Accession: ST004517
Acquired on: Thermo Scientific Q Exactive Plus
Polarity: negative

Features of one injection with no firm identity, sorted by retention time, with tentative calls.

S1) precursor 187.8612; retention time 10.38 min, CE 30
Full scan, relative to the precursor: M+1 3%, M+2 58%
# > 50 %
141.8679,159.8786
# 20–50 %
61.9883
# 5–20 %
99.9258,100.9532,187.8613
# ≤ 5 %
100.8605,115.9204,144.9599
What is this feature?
Reads as inorganic or metal-containing ion.

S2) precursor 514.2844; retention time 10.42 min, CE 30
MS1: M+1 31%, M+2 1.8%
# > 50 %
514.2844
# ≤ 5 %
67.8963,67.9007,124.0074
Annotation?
Ion formula C26H44NO7S-; adduct and structure open. This scan alone may not settle the call.

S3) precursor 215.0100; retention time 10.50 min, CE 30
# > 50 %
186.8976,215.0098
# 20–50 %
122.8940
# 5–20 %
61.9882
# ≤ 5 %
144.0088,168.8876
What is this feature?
Reads as inorganic or metal-containing ion. The spectrum may be mixed.

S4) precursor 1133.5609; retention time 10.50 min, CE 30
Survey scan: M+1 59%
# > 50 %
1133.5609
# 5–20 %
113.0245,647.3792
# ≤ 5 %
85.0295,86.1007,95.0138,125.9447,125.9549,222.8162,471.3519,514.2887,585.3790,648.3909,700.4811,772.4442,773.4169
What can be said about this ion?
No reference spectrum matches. No confident formula. Fragments with one fitting formula: 113.0245 C5H5O3-, 95.0138 C5H3O2-, 85.0295 C4H5O2-.

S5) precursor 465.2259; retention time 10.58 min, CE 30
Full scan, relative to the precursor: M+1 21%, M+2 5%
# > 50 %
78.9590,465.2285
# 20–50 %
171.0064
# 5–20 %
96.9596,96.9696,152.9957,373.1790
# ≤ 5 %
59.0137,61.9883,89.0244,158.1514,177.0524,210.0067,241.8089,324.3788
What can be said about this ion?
Likely the lipid LPA 18:2;O2 (C21H39O9P, [M-H]-).
Peak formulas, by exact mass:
  78.9590 = O3P-
  96.9696 = H2O4P-
  152.9957 = C3H6O5P-
  171.0064 = C3H8O6P-
  373.1790 = C18H30O6P- (C3H8O3 lost)
  465.2285 = C21H38O9P- (precursor)

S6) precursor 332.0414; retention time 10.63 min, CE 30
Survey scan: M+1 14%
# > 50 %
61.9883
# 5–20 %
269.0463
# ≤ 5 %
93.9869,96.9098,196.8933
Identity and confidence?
Ion formula probably C15H10NO8-.

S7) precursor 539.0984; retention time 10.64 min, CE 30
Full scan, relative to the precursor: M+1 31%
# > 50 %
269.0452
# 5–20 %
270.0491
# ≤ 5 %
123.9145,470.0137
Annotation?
Ion formula probably C30H19O10-.
Peak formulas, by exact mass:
  269.0452 = C15H9O5-

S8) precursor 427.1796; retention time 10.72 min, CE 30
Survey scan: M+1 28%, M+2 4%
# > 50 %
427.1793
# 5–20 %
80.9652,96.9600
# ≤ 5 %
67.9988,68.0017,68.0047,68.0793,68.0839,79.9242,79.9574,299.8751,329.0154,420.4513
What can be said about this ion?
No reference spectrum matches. Tentative formulas, best first: C21H31O7S- (score 0.22, explains 45%).

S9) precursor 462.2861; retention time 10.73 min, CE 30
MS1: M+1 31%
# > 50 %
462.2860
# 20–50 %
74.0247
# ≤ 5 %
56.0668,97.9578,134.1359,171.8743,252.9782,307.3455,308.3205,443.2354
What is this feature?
Ion formula probably C26H40NO6-. Class: Steroids and steroid derivatives.
Peak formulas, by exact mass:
  74.0247 = C2H4NO2-
  462.2860 = C26H40NO6- (precursor)
Structure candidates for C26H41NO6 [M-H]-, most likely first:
  7-oxo-glycodeoxycholate, CC(CCC(=O)NCC(=O)O)C1CCC2C3C(=O)CC4CC(O)CCC4(C)C3CC(O)C12C, p=0.24
  other, p=0.76

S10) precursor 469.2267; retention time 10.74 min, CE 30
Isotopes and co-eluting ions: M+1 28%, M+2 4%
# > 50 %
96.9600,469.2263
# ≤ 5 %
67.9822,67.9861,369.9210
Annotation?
Ion formula probably C24H37O7S-. This scan alone may not settle the call.
Peak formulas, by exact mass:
  96.9600 = HO4S-
  469.2263 = C24H37O7S- (precursor)

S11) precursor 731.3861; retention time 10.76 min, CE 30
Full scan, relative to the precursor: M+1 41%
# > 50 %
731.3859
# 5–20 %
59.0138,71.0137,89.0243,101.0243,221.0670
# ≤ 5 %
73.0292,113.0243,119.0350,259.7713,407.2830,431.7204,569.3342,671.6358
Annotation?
Ion formula probably C36H59O15-.
Peak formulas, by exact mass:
  59.0138 = C2H3O2-
  71.0137 = C3H3O2-
  73.0292 = C3H5O2-
  89.0243 = C3H5O3-
  101.0243 = C4H5O3-
  113.0243 = C5H5O3-
  119.0350 = C4H7O4-
  221.0670 = C8H13O7-
  569.3342 = C30H49O10-
  731.3859 = C36H59O15- (precursor)
Structure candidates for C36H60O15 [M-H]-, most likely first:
  CC(CCC(=O)O)C1CCC2C3C(OC4OC(CO)C(O)C(O)C4O)CC4CC(O)CCC4(C)C3CC(OC3OC(CO)C(O)C(O)C3O)C12C, p=0.15
  CC(CCC(=O)OCC1(OC2OC(CO)C(O)C(O)C2O)OC(CO)C(O)C1O)C1CCC2C3C(O)CC4CC(O)CCC4(C)C3CC(O)C12C, p=0.05
  OCC1OC(OC2CC3C(O)CC(O)C(C4C(O)C(C5CCC(O)CC5)OC5CC(O)CC(O)C54)C3OC2C2CCC(O)CC2)C(O)C(O)C1O, p=0.05
  other, p=0.75

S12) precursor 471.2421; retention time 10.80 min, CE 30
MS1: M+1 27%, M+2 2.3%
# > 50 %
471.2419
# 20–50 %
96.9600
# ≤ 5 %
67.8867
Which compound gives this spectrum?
C24H39O7S-; most likely C24H40O7S as [M-H]-. No structure assigned.
Peak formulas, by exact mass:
  96.9600 = HO4S-
  471.2419 = C24H39O7S- (precursor)
Structure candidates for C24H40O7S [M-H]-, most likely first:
  Ursodeoxycholic acid 3-sulfate, CC(CCC(=O)O)C1CCC2C3C(O)CC4CC(OS(=O)(=O)O)CCC4(C)C3CCC12C, p=0.17
  Chenodeoxycholic acid sulfate, CC(CCC(=O)O)C1CCC2C3C(OS(=O)(=O)O)CC4CC(O)CCC4(C)C3CCC12C, p=0.09
  CC(CCC(=O)O)C1CCC2C3CCC4CC(O)(OS(=O)(=O)O)CCC4(C)C3CCC12C, p=0.07
  3-Ketopetromyzonol sulfate, CC(CCCOS(=O)(=O)O)C1CCC2C3C(O)CC4CC(=O)CCC4(C)C3CC(O)C12C, p=0.07
  deoxycholic acid sulfate, CC(CCC(=O)OS(=O)(=O)O)C1CCC2C3C(O)CC4CCCCC4(C)C3CC(O)C12C, p=0.06
  other, p=0.54

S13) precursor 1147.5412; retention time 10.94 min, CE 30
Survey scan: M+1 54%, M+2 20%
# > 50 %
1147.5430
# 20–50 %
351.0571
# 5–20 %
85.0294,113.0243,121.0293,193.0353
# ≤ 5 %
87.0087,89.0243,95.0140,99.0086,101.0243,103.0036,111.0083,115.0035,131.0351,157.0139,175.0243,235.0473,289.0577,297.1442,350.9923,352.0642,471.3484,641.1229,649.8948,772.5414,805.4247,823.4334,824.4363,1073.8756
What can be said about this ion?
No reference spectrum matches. No confident formula. Precursor loses C12H20O10 to 823.4334. Fragments with one fitting formula: 131.0351 C5H7O4-, 113.0243 C5H5O3-, 103.0036 C3H3O4-, 101.0243 C4H5O3-, 99.0086 C4H3O3-, 95.0140 C5H3O2-, 89.0243 C3H5O3-, 87.0087 C3H3O3-, 85.0294 C4H5O2-.

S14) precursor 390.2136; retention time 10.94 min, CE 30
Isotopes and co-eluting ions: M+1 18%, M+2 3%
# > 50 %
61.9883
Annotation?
Ion formula probably C18H32NO8-.

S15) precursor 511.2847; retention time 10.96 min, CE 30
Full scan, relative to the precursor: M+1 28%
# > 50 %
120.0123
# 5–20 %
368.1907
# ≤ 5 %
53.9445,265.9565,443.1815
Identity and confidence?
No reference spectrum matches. Tentative formulas, best first: C26H43N2O6S- (score 0.30, explains 71%).
